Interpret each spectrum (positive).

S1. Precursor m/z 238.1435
109.066 : 54, 119.085 : 54 "C9H11+", 135.102 : 31, 136.113 : 210 "C9H14N+", 137.098 : 38, 137.112 : 48, 148.076 : 160 "C9H10NO+ (loss of C4H10O2)", 149.082 : 41, 150.129 : 73, 162.092 : 31, 178.123 : 999 "C11H16NO+ (loss of C2H4O2)", 179.126 : 143, 238.142 : 56 "C13H20NO3+ (precursor)"
Interpretation: C13H20NO3+; most likely C13H19NO3 as [M+H]+. No structure assigned. Observed at 339 s.

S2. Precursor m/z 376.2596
125.071 : 24 "C6H9N2O+", 126.054 : 12 "C6H8NO2+", 191.117 : 12 "C11H15N2O+", 208.144 : 34 "C11H18N3O+", 209.129 : 170 "C11H17N2O2+", 210.131 : 20, 218.129 : 77 "C12H16N3O+", 219.112 : 25, 219.133 : 15, 274.193 : 14, 275.176 : 96 "C16H23N2O2+ (piece *c1cc(NC(=O)C(C)(C)C)cc(NC(=O)C(C)(C)C)c1)", 276.179 : 20, 292.202 : 253 "C16H26N3O2+ (piece *Nc1cc(NC(=O)C(C)(C)C)cc(NC(=O)C(C)(C)C)c1)", 293.187 : 158 "C16H25N2O3+ (loss of C5H9N)", 294.191 : 27, 302.186 : 287 "C17H24N3O2+ (loss of C4H10O)", 303.191 : 66, 304.192 : 8, 343.227 : 10, 358.248 : 24 "C21H32N3O2+ (loss of H2O)", 359.251 : 8, 376.260 : 999 "C21H34N3O3+ (precursor)"
Interpretation: [M+H]+ of C21H33N3O3, probably CC(C)(C)C(=O)Nc1cc(NC(=O)C(C)(C)C)cc(NC(=O)C(C)(C)C)c1. Observed at 362 s.
Possible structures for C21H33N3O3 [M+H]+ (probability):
CC(C)(C)C(=O)Nc1cc(NC(=O)C(C)(C)C)cc(NC(=O)C(C)(C)C)c1 0.71
other 0.29

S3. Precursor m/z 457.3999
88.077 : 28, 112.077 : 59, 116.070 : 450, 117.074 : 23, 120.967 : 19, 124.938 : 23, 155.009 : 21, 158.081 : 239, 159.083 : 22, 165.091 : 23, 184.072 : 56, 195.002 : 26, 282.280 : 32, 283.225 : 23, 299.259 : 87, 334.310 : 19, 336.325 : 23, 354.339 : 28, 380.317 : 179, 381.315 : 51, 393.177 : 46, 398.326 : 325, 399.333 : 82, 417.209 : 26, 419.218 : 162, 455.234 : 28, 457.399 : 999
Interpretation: Mass differences fit C3H9N to 398.326. Formula candidates: C26H53N2O4+ 0.50. Top candidate: [M+H]+ of C26H52N2O4. Under C26H53N2O4+: fragments: 398.326 C23H44NO4+, 380.317 C23H42NO3+, 336.325 C22H42NO+, 282.280 C18H36NO+, 165.091 C10H13O2+, 158.081 C7H12NO3+, 116.070 C5H10NO2+. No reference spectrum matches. Observed at 370 s.

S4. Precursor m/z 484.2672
88.039 : 50 "C3H6NO2+", 95.086 : 28, 98.984 : 76 "H4O4P+", 104.108 : 70 "C5H14NO+", 109.101 : 27, 116.072 : 24, 123.116 : 27, 137.131 : 20, 155.010 : 215 "C3H8O5P+", 173.020 : 105 "C3H10O6P+", 184.073 : 166 "C5H15NO4P+", 266.246 : 22, 299.258 : 999 "C18H35O3+", 300.263 : 171, 301.265 : 29, 312.255 : 114, 313.257 : 41, 379.221 : 40, 423.189 : 41
Interpretation: Tentatively the lipid LPS 15:0 (C21H42NO9P, [M+H]+). Observed at 378 s.

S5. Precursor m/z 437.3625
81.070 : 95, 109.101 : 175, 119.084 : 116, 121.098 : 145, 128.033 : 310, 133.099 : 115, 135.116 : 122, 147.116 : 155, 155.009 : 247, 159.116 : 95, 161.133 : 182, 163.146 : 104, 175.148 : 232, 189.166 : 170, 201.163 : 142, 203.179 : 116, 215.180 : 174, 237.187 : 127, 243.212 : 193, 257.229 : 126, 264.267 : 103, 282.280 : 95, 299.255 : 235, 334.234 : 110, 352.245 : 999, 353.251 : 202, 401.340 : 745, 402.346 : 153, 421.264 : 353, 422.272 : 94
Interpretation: Composition C27H49O4+; not identified further. Much of the strong signal is not assigned to this ion. Observed at 384 s.

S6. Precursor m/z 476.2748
81.071 : 27, 120.965 : 72, 164.921 : 34, 176.992 : 83 "C3H7NaO5P+", 195.003 : 264 "C3H9NaO6P+", 236.150 : 58, 269.039 : 27, 285.242 : 89 "C17H33O3+", 313.275 : 460 "C19H37O3+", 314.279 : 95, 335.253 : 41, 353.269 : 45, 360.212 : 66, 385.156 : 25, 387.182 : 26, 415.223 : 151 "C19H37NaO6P+ (loss of C2H7NO)", 416.229 : 49, 431.211 : 25, 433.232 : 999 "C19H39NaO7P+ (loss of C2H5N)", 434.237 : 243, 435.238 : 51, 474.378 : 644, 476.278 : 63 "C21H44NNaO7P+ (precursor)"
Interpretation: Likely the lipid LPE 16:0 (C21H44NO7P, [M+Na]+). Observed at 390 s.

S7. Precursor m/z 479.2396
95.085 : 102 "C7H11+", 120.966 : 48, 164.919 : 46, 176.992 : 508 "C3H7NaO5P+", 195.003 : 999 "C3H9NaO6P+", 196.009 : 74, 211.205 : 81 "C14H27O+", 269.040 : 87 "C6H15NaO8P+", 285.242 : 809 "C17H33O3+", 286.245 : 136, 287.243 : 47, 299.260 : 209, 313.275 : 71 "C19H37O3+", 325.238 : 76 "C19H33O4+", 360.213 : 82, 361.222 : 58, 387.188 : 174, 405.208 : 88, 406.208 : 41, 433.234 : 158 "C19H39NaO7P+ (loss of CH2O2)", 461.225 : 64, 479.240 : 690 "C20H41NaO9P+ (precursor)"
Interpretation: Likely the lipid LPG 14:0 (C20H41O9P, [M+Na]+). Observed at 394 s.

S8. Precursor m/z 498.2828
85.100 : 21, 86.097 : 38, 88.041 : 50, 95.086 : 44 "C7H11+", 98.985 : 71 "H4O4P+", 104.107 : 168 "C5H14NO+", 106.051 : 20, 124.999 : 49 "C2H6O4P+", 155.010 : 160 "C3H8O5P+", 173.021 : 98 "C3H10O6P+", 184.073 : 849 "C5H15NO4P+", 185.076 : 40, 239.238 : 62, 313.273 : 999 "C19H37O3+", 314.278 : 242, 315.280 : 34, 326.270 : 116 "C19H36NO3+", 327.273 : 26, 393.240 : 49 "C19H38O6P+", 409.172 : 26, 478.331 : 46, 496.339 : 126
Interpretation: Tentatively the lipid LPS 16:0 (C22H44NO9P, [M+H]+). Observed at 401 s.

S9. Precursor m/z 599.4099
119.086 : 51 "C9H11+", 121.100 : 88, 133.101 : 88 "C10H13+", 135.081 : 69 "C9H11O+", 137.097 : 98, 143.085 : 70 "C11H11+", 145.100 : 78 "C11H13+", 147.081 : 124 "C10H11O+", 149.093 : 55, 157.103 : 61, 159.117 : 124 "C12H15+", 163.112 : 111 "C11H15O+", 165.091 : 717 "C10H13O2+", 166.094 : 89, 171.115 : 52, 181.119 : 75, 185.132 : 95 "C14H17+", 203.142 : 220 "C14H19O+", 209.131 : 57, 211.147 : 96 "C16H19+", 221.153 : 999 "C14H21O2+", 222.157 : 181, 223.149 : 82, 229.158 : 68 "C16H21O+", 247.171 : 127, 287.203 : 219, 299.196 : 89, 313.218 : 79, 365.248 : 94 "C25H33O2+", 391.267 : 77, 419.291 : 86, 420.293 : 64, 427.284 : 125 "C27H39O4+", 485.222 : 57, 519.349 : 82, 599.408 : 369 "C40H55O4+ (precursor)"
Interpretation: Best ion formula, uncertain: C40H55O4+. Observed at 404 s.

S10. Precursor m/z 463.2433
158.980 : 33, 176.992 : 999 "C3H7NaO5P+", 177.994 : 33, 195.002 : 487 "C3H9NaO6P+", 196.003 : 37, 251.029 : 991 "C6H13NaO7P+", 252.029 : 33, 253.033 : 34, 292.301 : 93, 309.241 : 33, 310.311 : 25, 311.256 : 45 "C17H36NaO3+", 371.195 : 269 "C17H33NaO5P+ (loss of C3H8O3)", 372.201 : 60, 389.208 : 96 "C19H34O6P+ (loss of CH7NaO2)", 417.239 : 28, 418.240 : 35, 445.229 : 55, 463.243 : 855 "C20H41NaO8P+ (precursor)"
Interpretation: Tentatively the lipid LPG O-14:1 (C20H41O8P, [M+Na]+). Observed at 409 s.

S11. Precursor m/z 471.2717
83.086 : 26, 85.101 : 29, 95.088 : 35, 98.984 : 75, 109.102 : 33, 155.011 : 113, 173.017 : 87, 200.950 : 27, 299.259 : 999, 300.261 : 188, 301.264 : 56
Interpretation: Composition C21H44O9P+; not identified further. Observed at 414 s.

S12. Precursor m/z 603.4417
107.086 : 95 "C8H11+", 109.100 : 95 "C8H13+", 119.085 : 96 "C9H11+", 121.102 : 202 "C9H13+", 123.079 : 84 "C8H11O+", 133.101 : 157 "C10H13+", 145.101 : 196 "C11H13+", 147.117 : 94 "C11H15+", 151.076 : 359 "C9H11O2+", 157.101 : 174 "C12H13+", 159.117 : 217 "C12H15+", 161.134 : 116, 163.113 : 92, 165.091 : 209 "C10H13O2+", 171.116 : 155 "C13H15+", 173.133 : 170 "C13H17+", 181.122 : 98 "C11H17O2+", 183.116 : 89 "C14H15+", 185.132 : 124 "C14H17+", 187.148 : 132 "C14H19+", 189.127 : 136 "C13H17O+", 191.143 : 92 "C13H19O+", 197.132 : 99 "C15H17+", 199.146 : 87, 203.143 : 163 "C14H19O+", 207.137 : 222 "C13H19O2+", 211.149 : 101 "C16H19+", 213.164 : 128 "C16H21+", 221.154 : 531 "C14H21O2+", 222.157 : 79, 277.197 : 75, 312.207 : 82 "C21H28O2+•", 313.213 : 81, 585.431 : 239 "C40H57O3+ (loss of H2O)", 586.434 : 134, 603.442 : 999 "C40H59O4+ (precursor)"
Interpretation: Best ion formula, uncertain: C40H59O4+. Observed at 417 s.

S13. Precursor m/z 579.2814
109.101 : 53 "C8H13+", 149.021 : 40, 157.098 : 40, 230.996 : 69 "C8H7O6S+", 249.003 : 82, 341.048 : 66, 353.267 : 999, 354.271 : 323, 395.281 : 60 "C20H43O5S+", 491.346 : 40, 501.306 : 105, 547.211 : 41, 549.212 : 85, 579.279 : 137 "C25H48NaO11S+ (precursor)"
Interpretation: Likely the lipid SQMG 16:0 (C25H48O11S, [M+Na]+). Observed at 432 s.

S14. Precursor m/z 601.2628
151.074 : 27 "C7H12NaO2+", 157.099 : 32, 173.131 : 40, 177.089 : 31 "C9H14NaO2+", 198.975 : 45, 200.954 : 51, 221.154 : 42 "C14H21O2+", 270.988 : 75, 287.198 : 38 "C17H28NaO2+", 295.202 : 30 "C19H28NaO+", 345.024 : 46, 487.282 : 26, 530.251 : 49 "C29H38O9+•", 585.425 : 29, 601.263 : 999 "C30H42NaO11+ (precursor)"
Interpretation: Best ion formula, uncertain: C30H42NaO11+. Observed at 435 s.
Possible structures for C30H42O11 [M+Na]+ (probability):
C=C1C2CC(OC(C)=O)C3C4(C)C(OC(C)=O)CC(O)C(C)(C)C4C(OC(C)=O)C(OC(C)=O)C3(C2)C1OC(C)=O 0.29
CC(=O)OCC12CCC(OC(C)=O)C3C(C)(CC(OC(=O)C(C)C)C4=CC(=O)OC4)C(C)CC(OC(C)=O)C31CO2 0.04
other 0.67

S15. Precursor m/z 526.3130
85.101 : 20, 86.097 : 32, 88.041 : 58, 95.087 : 28, 98.985 : 55 "H4O4P+", 104.107 : 128 "C5H14NO+", 109.101 : 25, 125.000 : 35, 155.010 : 179 "C3H8O5P+", 173.021 : 70 "C3H10O6P+", 184.073 : 644 "C5H15NO4P+", 185.076 : 23, 198.974 : 96, 267.265 : 32, 341.305 : 999 "C21H41O3+", 342.308 : 260, 354.299 : 120 "C21H40NO3+", 355.306 : 38, 421.272 : 32, 437.204 : 104, 506.363 : 37, 524.372 : 113
Interpretation: Tentatively the lipid LPS 18:0 (C24H48NO9P, [M+H]+). Observed at 442 s.

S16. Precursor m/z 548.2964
104.108 : 126 "C5H14NO+", 120.966 : 158, 146.984 : 69 "C4H4O4P+", 176.993 : 84 "C3H7NaO5P+", 184.072 : 94, 195.004 : 126 "C3H9NaO6P+", 207.997 : 333 "C3H8NNaO6P+", 282.037 : 41, 341.304 : 701 "C21H41O3+", 342.311 : 180, 381.296 : 81 "C21H42NaO4+", 443.254 : 255, 444.257 : 76, 461.265 : 999, 462.267 : 165, 463.261 : 99, 487.279 : 396 "C23H45NaO7P+ (loss of CH3NO2)", 488.278 : 71 "C24H43NO7P+ (loss of H5NaO2)", 546.352 : 77, 548.298 : 257 "C24H48NNaO9P+ (precursor)"
Interpretation: Tentatively the lipid LPS 18:0 (C24H48NO9P, [M+Na]+). Observed at 443 s.

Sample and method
Source: Kyphosus hawaiiensis
Mass spectrometer: maXis
Preparation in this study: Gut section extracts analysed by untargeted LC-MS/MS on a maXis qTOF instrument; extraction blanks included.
Setting: farmed
Treatment: mixed Sargassum and Gracilaria diet
Material: hindgut
Dataset: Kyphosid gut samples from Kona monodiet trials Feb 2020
Tags: fish, seaweed, digestion, metabolomics
Accession: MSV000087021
